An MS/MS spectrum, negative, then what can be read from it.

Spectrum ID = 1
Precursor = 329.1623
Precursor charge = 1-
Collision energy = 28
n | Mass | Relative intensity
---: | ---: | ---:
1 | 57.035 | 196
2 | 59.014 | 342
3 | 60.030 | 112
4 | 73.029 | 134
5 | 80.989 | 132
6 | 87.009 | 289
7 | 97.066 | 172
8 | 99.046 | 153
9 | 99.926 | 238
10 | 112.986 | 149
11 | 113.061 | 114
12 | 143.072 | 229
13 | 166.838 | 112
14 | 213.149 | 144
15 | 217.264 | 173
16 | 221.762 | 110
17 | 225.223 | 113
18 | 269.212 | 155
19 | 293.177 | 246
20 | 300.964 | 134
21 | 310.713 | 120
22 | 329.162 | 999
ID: Tentative composition C16H25O7-. This scan alone may not settle the call. The spectrum may be mixed. Retention time: 2.3 min.

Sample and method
Species: Mus musculus
MS platform: Thermo Q Exactive HF hybrid Orbitrap
Material: liver
Medium: standard chow diet
Project: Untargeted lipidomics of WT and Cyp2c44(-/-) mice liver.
